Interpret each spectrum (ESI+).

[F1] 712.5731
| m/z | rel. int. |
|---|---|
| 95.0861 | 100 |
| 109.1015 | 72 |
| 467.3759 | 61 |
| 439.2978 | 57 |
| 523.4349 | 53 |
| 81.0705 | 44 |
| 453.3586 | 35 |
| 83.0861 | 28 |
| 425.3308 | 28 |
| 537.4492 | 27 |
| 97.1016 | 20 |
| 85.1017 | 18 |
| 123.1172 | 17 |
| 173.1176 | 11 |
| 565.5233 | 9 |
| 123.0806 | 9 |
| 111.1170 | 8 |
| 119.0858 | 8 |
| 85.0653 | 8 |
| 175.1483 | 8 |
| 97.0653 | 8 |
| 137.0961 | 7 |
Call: Ion formula probably C41H78NO8+. Retention time: 433 s.
Annotated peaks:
- 523.4349 C32H59O5+
- 467.3759 C28H51O5+
- 453.3586 C27H49O5+
- 175.1483 C13H19+
- 173.1176 C9H17O3+
- 137.0961 C9H13O+
- 123.1172 C9H15+
- 123.0806 C8H11O+
- 119.0858 C9H11+
- 111.1170 C8H15+
- 109.1015 C8H13+
- 97.1016 C7H13+
- 97.0653 C6H9O+
- 95.0861 C7H11+
- 85.1017 C6H13+
- 85.0653 C5H9O+
- 83.0861 C6H11+
- 81.0705 C6H9+

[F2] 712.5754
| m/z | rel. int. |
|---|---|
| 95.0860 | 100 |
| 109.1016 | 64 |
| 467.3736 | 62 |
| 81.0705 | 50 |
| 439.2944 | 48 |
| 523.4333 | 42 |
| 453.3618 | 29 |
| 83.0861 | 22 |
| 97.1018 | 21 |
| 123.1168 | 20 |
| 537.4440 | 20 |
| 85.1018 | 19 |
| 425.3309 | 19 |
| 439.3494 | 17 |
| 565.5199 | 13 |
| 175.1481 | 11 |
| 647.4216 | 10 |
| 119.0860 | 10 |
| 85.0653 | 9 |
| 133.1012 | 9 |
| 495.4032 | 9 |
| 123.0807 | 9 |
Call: Ion formula probably C41H78NO8+. Retention time: 431 s.
Annotated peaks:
- 565.5199 C36H69O4+
- 467.3736 C28H51O5+
- 439.2944 C24H41NO6+•
- 175.1481 C13H19+
- 133.1012 C10H13+
- 123.1168 C9H15+
- 123.0807 C8H11O+
- 119.0860 C9H11+
- 109.1016 C8H13+
- 97.1018 C7H13+
- 95.0860 C7H11+
- 85.1018 C6H13+
- 85.0653 C5H9O+
- 83.0861 C6H11+
- 81.0705 C6H9+

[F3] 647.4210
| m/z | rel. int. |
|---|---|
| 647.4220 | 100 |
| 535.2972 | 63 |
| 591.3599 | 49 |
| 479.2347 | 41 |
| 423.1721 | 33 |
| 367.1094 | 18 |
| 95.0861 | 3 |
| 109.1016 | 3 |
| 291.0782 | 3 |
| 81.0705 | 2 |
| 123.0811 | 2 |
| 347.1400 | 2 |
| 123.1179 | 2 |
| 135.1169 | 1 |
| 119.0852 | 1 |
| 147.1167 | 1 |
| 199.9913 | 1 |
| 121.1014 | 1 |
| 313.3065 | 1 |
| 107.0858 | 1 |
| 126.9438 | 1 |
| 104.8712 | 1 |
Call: Precursor loses C4H8 to 591.3599. Formula candidates: C30H63O14+, score 0.80. Top candidate: [M+H]+ of C30H62O14. If C30H63O14+: fragments: 591.3599 C26H55O14+, 535.2972 C22H47O14+, 479.2347 C18H39O14+, 423.1721 C14H31O14+, 367.1094 C10H23O14+, 109.1016 C8H13+, 95.0861 C7H11+. Retention time: 432 s.

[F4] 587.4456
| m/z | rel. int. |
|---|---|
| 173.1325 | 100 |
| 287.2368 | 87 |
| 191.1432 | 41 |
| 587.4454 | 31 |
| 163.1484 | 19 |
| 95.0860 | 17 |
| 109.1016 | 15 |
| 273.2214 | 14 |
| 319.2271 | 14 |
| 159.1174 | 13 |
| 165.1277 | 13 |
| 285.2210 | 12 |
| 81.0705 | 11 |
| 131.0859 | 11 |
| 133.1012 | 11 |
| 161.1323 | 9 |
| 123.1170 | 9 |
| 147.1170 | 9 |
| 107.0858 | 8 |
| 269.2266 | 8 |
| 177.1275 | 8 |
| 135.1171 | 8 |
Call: Formula candidates: C40H59O3+, score 0.72; C33H64O6P+, score 0.10. If C40H59O3+: main product ions: 319.2271 C20H31O3+, 287.2368 C20H31O+, 285.2210 C20H29O+, 273.2214 C19H29O+, 269.2266 C20H29+, 191.1432 C13H19O+, 177.1275 C12H17O+, 173.1325 C13H17+, 165.1277 C11H17O+, 163.1484 C12H19+, 161.1323 C12H17+, 159.1174 C12H15+, 147.1170 C11H15+, 135.1171 C10H15+, 133.1012 C10H13+, 131.0859 C10H11+, 123.1170 C9H15+, 109.1016 C8H13+, 107.0858 C8H11+, 95.0860 C7H11+, 81.0705 C6H9+. Retention time: 430 s.

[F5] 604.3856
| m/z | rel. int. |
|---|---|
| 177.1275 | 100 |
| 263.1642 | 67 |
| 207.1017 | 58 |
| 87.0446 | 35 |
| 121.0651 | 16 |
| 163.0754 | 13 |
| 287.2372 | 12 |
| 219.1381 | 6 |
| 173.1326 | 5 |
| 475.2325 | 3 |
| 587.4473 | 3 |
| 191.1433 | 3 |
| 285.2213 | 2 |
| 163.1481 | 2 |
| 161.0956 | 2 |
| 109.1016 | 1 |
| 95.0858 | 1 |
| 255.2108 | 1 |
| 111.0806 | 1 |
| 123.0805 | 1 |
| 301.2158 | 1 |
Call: [M+NH4]+ of C34H50O8, probably Cc1cc(CCC(=O)OCCOCCOCCOC(=O)CCc2cc(C)c(O)c(C(C)(C)C)c2)cc(C(C)(C)C)c1O. Likely class: Benzene and substituted derivatives. Retention time: 425 s.
Structure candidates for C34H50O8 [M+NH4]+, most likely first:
- 0.84 Cc1cc(CCC(=O)OCCOCCOCCOC(=O)CCc2cc(C)c(O)c(C(C)(C)C)c2)cc(C(C)(C)C)c1O
- 0.16 something else
Annotated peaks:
- 287.2372 C20H31O+
- 263.1642 C16H23O3+ (piece *CCOC(=O)CCc1cc(C)c(O)c(C(C)(C)C)c1)
- 219.1381 C14H19O2+ (piece *C(=O)CCc1cc(C)c(O)c(C(C)(C)C)c1)
- 207.1017 C12H15O3+
- 177.1275 C12H17O+ (piece *Cc1cc(C)c(O)c(C(C)(C)C)c1)
- 173.1326 C13H17+
- 163.0754 C10H11O2+
- 121.0651 C8H9O+
- 87.0446 C4H7O2+

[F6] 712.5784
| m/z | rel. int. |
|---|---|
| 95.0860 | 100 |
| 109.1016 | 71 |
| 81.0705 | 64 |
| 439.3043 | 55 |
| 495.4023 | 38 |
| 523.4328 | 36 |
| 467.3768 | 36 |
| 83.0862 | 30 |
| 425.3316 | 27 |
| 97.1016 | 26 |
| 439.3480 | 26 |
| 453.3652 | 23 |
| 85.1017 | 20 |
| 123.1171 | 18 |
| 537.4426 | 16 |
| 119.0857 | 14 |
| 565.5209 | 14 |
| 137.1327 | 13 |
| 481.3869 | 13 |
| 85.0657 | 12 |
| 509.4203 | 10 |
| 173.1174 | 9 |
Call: Small ions: 137.1327 C10H17+, 123.1171 C9H15+, 119.0857 C9H11+, 109.1016 C8H13+, 97.1016 C7H13+, 95.0860 C7H11+, 85.1017 C6H13+, 85.0657 C5H9O+, 83.0862 C6H11+, 81.0705 C6H9+. Retention time: 427 s.

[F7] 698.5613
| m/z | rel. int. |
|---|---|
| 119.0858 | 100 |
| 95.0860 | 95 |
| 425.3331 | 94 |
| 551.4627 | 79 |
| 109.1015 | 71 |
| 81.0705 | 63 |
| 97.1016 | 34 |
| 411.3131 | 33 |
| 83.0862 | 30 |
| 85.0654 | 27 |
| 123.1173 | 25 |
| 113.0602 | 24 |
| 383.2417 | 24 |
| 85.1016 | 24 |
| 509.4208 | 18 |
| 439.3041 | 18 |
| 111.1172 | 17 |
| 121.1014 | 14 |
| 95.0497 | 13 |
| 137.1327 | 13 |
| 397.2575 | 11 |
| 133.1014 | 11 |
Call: Small ions: 137.1327 C10H17+, 133.1014 C10H13+, 123.1173 C9H15+, 121.1014 C9H13+, 119.0858 C9H11+, 113.0602 C6H9O2+, 111.1172 C8H15+, 109.1015 C8H13+, 97.1016 C7H13+, 95.0860 C7H11+, 95.0497 C6H7O+, 85.1016 C6H13+, 85.0654 C5H9O+, 83.0862 C6H11+, 81.0705 C6H9+. Retention time: 429 s.

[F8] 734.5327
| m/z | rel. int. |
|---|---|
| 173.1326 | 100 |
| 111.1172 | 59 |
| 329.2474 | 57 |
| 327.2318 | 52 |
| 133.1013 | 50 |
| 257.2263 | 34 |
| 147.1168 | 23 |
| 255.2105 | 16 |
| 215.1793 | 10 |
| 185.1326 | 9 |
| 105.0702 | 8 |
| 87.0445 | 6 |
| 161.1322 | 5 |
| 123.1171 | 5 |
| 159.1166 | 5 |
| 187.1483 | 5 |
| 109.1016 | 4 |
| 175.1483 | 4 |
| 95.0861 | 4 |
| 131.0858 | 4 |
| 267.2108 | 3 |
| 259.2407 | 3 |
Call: Formula candidates: C39H77NO9P+, score 0.78. Top candidate: [M+H]+ of C39H76NO9P. If C39H77NO9P+: main product ions: 329.2474 C22H33O2+, 257.2263 C19H29+, 255.2105 C19H27+, 215.1793 C16H23+, 187.1483 C14H19+, 185.1326 C14H17+, 175.1483 C13H19+, 173.1326 C13H17+, 161.1322 C12H17+, 159.1166 C12H15+, 147.1168 C11H15+, 133.1013 C10H13+, 123.1171 C9H15+, 111.1172 C8H15+, 109.1016 C8H13+, 105.0702 C8H9+, 87.0445 C4H7O2+. Retention time: 433 s.

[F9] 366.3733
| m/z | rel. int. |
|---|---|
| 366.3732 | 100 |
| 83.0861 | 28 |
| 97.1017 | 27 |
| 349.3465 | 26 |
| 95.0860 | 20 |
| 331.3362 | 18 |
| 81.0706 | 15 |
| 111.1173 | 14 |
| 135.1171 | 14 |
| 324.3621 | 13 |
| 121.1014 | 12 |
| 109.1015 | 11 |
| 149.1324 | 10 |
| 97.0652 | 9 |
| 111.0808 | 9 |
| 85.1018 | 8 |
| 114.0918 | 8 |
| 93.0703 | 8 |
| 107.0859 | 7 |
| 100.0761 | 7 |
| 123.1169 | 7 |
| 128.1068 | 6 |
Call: Likely formula C24H47NO ([M+H]+, ion C24H48NO+). Likely class: Fatty Acyls. Retention time: 425 s.
Annotated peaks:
- 366.3732 C24H48NO+ precursor
- 349.3465 C24H45O+ (NH3 lost)
- 331.3362 C24H43+ (H2O + NH3 lost)
- 324.3621 C22H46N+ (C2H2O lost)
- 149.1324 C11H17+
- 135.1171 C10H15+
- 128.1068 C7H14NO+
- 123.1169 C9H15+
- 121.1014 C9H13+
- 114.0918 C6H12NO+
- 111.1173 C8H15+
- 111.0808 C7H11O+
- 109.1015 C8H13+
- 107.0859 C8H11+
- 100.0761 C5H10NO+
- 97.1017 C7H13+
- 97.0652 C6H9O+
- 95.0860 C7H11+
- 93.0703 C7H9+
- 85.1018 C6H13+
- 83.0861 C6H11+
- 81.0706 C6H9+

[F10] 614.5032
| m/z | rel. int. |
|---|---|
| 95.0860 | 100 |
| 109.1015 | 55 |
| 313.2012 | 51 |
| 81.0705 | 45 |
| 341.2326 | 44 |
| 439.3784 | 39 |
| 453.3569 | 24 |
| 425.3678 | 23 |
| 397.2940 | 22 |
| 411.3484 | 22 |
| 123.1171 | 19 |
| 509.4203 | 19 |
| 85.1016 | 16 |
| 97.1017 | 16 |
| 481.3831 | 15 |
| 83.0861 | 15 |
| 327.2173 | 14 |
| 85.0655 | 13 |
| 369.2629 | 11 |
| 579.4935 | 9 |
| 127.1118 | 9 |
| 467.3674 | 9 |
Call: Ion formula probably C35H68NO7+. Retention time: 427 s.
Annotated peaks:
- 509.4203 C31H57O5+
- 453.3569 C27H49O5+
- 439.3784 C27H51O4+
- 411.3484 C25H47O4+
- 369.2629 C21H37O5+
- 341.2326 C19H33O5+
- 327.2173 C18H31O5+
- 313.2012 C17H29O5+
- 127.1118 C8H15O+
- 123.1171 C9H15+
- 109.1015 C8H13+
- 97.1017 C7H13+
- 95.0860 C7H11+
- 85.1016 C6H13+
- 85.0655 C5H9O+
- 83.0861 C6H11+
- 81.0705 C6H9+

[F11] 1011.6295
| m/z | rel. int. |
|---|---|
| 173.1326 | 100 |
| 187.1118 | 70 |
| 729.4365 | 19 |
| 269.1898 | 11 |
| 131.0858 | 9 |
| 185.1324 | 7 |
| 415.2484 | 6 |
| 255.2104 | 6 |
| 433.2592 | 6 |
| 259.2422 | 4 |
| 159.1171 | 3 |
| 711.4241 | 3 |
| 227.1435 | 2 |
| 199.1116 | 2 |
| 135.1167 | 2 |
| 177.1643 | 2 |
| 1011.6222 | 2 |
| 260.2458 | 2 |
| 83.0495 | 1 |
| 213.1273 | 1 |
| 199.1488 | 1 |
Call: Small ions: 173.1326 C13H17+, 131.0858 C10H11+. Retention time: 433 s.

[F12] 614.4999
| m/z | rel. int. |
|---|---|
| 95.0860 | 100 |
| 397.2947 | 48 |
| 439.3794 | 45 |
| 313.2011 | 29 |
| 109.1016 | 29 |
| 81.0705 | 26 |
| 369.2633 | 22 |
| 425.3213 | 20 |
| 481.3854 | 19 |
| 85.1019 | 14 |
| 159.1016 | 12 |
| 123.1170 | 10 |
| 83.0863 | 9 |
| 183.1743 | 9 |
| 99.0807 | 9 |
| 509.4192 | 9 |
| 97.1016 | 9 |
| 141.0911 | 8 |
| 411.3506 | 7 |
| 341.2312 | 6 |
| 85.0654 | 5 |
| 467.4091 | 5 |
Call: Ion formula probably C35H68NO7+. Retention time: 430 s.
Annotated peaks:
- 509.4192 C31H57O5+
- 467.4091 C29H55O4+
- 439.3794 C27H51O4+
- 397.2947 C23H41O5+
- 369.2633 C21H37O5+
- 313.2011 C17H29O5+
- 183.1743 C12H23O+
- 159.1016 C8H15O3+
- 141.0911 C8H13O2+
- 123.1170 C9H15+
- 109.1016 C8H13+
- 99.0807 C6H11O+
- 97.1016 C7H13+
- 95.0860 C7H11+
- 85.1019 C6H13+
- 85.0654 C5H9O+
- 83.0863 C6H11+
- 81.0705 C6H9+

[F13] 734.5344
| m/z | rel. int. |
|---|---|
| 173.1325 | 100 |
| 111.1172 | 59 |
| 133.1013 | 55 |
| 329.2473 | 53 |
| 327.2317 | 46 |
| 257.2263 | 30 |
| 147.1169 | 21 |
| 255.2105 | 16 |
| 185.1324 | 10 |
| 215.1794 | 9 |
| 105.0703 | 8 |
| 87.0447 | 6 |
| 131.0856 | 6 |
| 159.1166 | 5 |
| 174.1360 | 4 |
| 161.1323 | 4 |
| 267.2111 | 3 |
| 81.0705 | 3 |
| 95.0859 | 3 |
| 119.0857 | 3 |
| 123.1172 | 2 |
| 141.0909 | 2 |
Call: Formula candidates: C39H77NO9P+, score 0.71; C46H72NO6+, score 0.23. Top candidate: [M+H]+ of C39H76NO9P. If C39H77NO9P+: fragment formulas: 329.2473 C22H33O2+, 257.2263 C19H29+, 255.2105 C19H27+, 215.1794 C16H23+, 185.1324 C14H17+, 173.1325 C13H17+, 159.1166 C12H15+, 147.1169 C11H15+, 133.1013 C10H13+, 131.0856 C10H11+, 111.1172 C8H15+, 105.0703 C8H9+, 87.0447 C4H7O2+. Retention time: 427 s.

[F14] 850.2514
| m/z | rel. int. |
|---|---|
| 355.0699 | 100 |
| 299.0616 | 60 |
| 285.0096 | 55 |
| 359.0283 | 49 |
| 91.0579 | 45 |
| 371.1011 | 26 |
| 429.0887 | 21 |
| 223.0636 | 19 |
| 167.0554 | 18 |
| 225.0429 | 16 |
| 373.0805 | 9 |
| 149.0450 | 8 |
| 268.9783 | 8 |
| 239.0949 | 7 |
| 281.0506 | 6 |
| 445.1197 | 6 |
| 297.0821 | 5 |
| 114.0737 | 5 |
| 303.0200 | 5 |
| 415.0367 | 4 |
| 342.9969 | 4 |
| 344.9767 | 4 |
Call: Reads as siloxane background ion. Retention time: 425 s.

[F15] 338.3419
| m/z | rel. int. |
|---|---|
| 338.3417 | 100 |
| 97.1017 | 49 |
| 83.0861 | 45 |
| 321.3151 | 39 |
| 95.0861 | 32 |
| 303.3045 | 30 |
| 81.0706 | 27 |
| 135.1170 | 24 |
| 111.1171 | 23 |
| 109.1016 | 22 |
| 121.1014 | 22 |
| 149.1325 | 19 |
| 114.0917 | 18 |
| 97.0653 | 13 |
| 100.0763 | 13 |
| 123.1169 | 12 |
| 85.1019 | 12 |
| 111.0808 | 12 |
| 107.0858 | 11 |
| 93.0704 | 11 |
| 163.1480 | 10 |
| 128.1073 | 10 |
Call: Likely formula C22H43NO ([M+H]+, ion C22H44NO+). Likely class: Fatty Acyls. Retention time: 426 s.
Annotated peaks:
- 338.3417 C22H44NO+ precursor
- 321.3151 C22H41O+ (NH3 lost)
- 303.3045 C22H39+ (H2O + NH3 lost)
- 163.1480 C12H19+
- 149.1325 C11H17+
- 135.1170 C10H15+
- 128.1073 C7H14NO+
- 123.1169 C9H15+
- 121.1014 C9H13+
- 114.0917 C6H12NO+
- 111.1171 C8H15+
- 111.0808 C7H11O+
- 109.1016 C8H13+
- 107.0858 C8H11+
- 100.0763 C5H10NO+
- 97.1017 C7H13+
- 97.0653 C6H9O+
- 95.0861 C7H11+
- 93.0704 C7H9+
- 85.1019 C6H13+
- 83.0861 C6H11+
- 81.0706 C6H9+

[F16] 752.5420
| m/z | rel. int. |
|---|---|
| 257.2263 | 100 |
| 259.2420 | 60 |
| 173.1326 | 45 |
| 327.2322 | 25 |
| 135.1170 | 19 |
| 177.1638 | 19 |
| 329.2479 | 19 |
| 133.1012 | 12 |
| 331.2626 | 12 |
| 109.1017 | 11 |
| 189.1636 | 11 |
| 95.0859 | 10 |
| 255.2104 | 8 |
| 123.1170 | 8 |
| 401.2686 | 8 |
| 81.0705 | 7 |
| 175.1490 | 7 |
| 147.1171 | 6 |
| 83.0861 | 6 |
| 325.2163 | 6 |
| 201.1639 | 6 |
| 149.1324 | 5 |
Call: Small ions: 173.1326 C13H17+, 147.1171 C11H15+, 135.1170 C10H15+, 133.1012 C10H13+, 123.1170 C9H15+, 109.1017 C8H13+, 95.0859 C7H11+, 83.0861 C6H11+, 81.0705 C6H9+. Formula candidates: C39H79NO10P+, score 0.44. Retention time: 425 s.

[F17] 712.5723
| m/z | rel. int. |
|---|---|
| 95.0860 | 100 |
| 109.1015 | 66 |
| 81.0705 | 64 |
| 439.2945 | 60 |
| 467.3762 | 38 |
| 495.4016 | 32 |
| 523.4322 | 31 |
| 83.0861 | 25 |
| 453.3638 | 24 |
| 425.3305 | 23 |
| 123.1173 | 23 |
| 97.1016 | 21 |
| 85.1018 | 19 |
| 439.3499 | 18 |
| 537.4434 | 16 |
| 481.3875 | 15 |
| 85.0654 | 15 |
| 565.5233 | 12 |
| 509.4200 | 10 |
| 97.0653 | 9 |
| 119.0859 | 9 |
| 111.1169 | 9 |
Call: Ion formula probably C41H78NO8+. Retention time: 428 s.
Annotated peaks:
- 509.4200 C31H57O5+
- 467.3762 C28H51O5+
- 439.2945 C24H41NO6+•
- 123.1173 C9H15+
- 119.0859 C9H11+
- 111.1169 C8H15+
- 109.1015 C8H13+
- 97.1016 C7H13+
- 97.0653 C6H9O+
- 95.0860 C7H11+
- 85.1018 C6H13+
- 85.0654 C5H9O+
- 83.0861 C6H11+
- 81.0705 C6H9+

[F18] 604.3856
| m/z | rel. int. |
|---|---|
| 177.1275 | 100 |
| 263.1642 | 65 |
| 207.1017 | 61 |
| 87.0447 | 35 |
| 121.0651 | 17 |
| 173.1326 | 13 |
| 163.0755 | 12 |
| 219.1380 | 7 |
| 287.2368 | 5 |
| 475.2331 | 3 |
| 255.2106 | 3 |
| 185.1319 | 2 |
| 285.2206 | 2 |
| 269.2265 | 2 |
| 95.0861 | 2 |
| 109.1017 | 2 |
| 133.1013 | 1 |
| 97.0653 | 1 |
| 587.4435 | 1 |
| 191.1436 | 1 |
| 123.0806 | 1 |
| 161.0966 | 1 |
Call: [M+NH4]+ of C34H50O8, probably Cc1cc(CCC(=O)OCCOCCOCCOC(=O)CCc2cc(C)c(O)c(C(C)(C)C)c2)cc(C(C)(C)C)c1O. Retention time: 431 s.
Structure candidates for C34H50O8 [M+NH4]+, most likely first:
- 0.84 Cc1cc(CCC(=O)OCCOCCOCCOC(=O)CCc2cc(C)c(O)c(C(C)(C)C)c2)cc(C(C)(C)C)c1O
- 0.16 something else
Annotated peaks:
- 287.2368 C20H31O+
- 263.1642 C16H23O3+ (piece *CCOC(=O)CCc1cc(C)c(O)c(C(C)(C)C)c1)
- 219.1380 C14H19O2+ (piece *C(=O)CCc1cc(C)c(O)c(C(C)(C)C)c1)
- 207.1017 C12H15O3+
- 177.1275 C12H17O+ (piece *Cc1cc(C)c(O)c(C(C)(C)C)c1)
- 173.1326 C13H17+
- 163.0755 C10H11O2+
- 121.0651 C8H9O+
- 87.0447 C4H7O2+

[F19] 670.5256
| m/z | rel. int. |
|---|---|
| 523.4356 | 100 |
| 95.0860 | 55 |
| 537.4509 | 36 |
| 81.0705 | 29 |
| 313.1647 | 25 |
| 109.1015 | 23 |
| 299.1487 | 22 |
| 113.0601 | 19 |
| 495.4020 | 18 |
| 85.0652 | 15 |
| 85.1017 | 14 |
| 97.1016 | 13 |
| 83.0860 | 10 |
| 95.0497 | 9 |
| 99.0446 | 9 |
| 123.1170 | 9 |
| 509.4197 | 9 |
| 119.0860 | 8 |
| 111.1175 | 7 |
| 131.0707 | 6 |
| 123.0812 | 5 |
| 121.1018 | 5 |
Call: Ion formula probably C38H72NO8+. Retention time: 433 s.
Annotated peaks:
- 537.4509 C33H61O5+
- 523.4356 C32H59O5+
- 509.4197 C31H57O5+
- 313.1647 C16H25O6+
- 299.1487 C15H23O6+
- 131.0707 C6H11O3+
- 123.1170 C9H15+
- 123.0812 C8H11O+
- 121.1018 C9H13+
- 119.0860 C9H11+
- 113.0601 C6H9O2+
- 111.1175 C8H15+
- 109.1015 C8H13+
- 99.0446 C5H7O2+
- 97.1016 C7H13+
- 95.0860 C7H11+
- 95.0497 C6H7O+
- 85.1017 C6H13+
- 85.0652 C5H9O+
- 83.0860 C6H11+
- 81.0705 C6H9+

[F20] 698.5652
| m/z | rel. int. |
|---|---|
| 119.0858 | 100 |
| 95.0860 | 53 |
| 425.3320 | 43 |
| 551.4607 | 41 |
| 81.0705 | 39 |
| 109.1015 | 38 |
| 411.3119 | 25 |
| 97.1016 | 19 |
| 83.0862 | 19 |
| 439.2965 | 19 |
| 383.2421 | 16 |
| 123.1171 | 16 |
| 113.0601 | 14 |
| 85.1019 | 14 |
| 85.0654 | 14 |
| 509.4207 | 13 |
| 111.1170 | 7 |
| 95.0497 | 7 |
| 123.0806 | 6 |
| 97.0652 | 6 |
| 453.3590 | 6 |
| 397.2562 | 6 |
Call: Small ions: 123.1171 C9H15+, 119.0858 C9H11+, 113.0601 C6H9O2+, 111.1170 C8H15+, 109.1015 C8H13+, 97.1016 C7H13+, 97.0652 C6H9O+, 95.0860 C7H11+, 95.0497 C6H7O+, 85.1019 C6H13+, 85.0654 C5H9O+, 83.0862 C6H11+, 81.0705 C6H9+. Retention time: 427 s.

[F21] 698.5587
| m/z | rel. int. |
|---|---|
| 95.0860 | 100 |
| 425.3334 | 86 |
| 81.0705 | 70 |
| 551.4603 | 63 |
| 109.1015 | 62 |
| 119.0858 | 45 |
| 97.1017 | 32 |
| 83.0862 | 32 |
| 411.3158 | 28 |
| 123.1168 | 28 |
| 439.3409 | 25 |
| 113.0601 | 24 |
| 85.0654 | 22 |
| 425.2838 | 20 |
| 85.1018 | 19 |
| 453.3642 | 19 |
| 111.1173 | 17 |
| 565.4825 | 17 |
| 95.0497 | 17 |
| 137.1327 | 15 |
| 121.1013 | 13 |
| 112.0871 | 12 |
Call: Ion formula probably C40H76NO8+. Retention time: 433 s.
Annotated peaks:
- 565.4825 C35H65O5+
- 439.3409 C26H47O5+
- 137.1327 C10H17+
- 123.1168 C9H15+
- 121.1013 C9H13+
- 119.0858 C9H11+
- 113.0601 C6H9O2+
- 111.1173 C8H15+
- 109.1015 C8H13+
- 97.1017 C7H13+
- 95.0860 C7H11+
- 95.0497 C6H7O+
- 85.1018 C6H13+
- 85.0654 C5H9O+
- 83.0862 C6H11+
- 81.0705 C6H9+

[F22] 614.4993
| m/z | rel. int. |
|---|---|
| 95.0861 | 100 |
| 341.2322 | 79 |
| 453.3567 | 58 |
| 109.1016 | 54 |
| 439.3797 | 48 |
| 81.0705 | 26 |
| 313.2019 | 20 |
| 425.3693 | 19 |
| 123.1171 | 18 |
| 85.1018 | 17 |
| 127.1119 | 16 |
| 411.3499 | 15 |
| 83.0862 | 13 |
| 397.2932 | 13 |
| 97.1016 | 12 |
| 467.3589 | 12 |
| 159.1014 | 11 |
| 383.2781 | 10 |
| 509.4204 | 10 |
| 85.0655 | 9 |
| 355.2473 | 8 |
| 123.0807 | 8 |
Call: Ion formula probably C35H68NO7+. Retention time: 424 s.
Annotated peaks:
- 509.4204 C31H57O5+
- 453.3567 C27H49O5+
- 439.3797 C27H51O4+
- 411.3499 C25H47O4+
- 355.2473 C20H35O5+
- 341.2322 C19H33O5+
- 313.2019 C17H29O5+
- 159.1014 C8H15O3+
- 127.1119 C8H15O+
- 123.1171 C9H15+
- 123.0807 C8H11O+
- 109.1016 C8H13+
- 97.1016 C7H13+
- 95.0861 C7H11+
- 85.1018 C6H13+
- 85.0655 C5H9O+
- 83.0862 C6H11+
- 81.0705 C6H9+

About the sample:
Acquired on: Q Exactive
Preparation in this study: Culture extracts concentrated by PPL solid-phase extraction; analysed on a Q Exactive LC-MS.
Run type: pooled QC
Title: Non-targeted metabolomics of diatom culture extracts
Keywords: Diatom, Exometabolome, Environmental Metabolomics
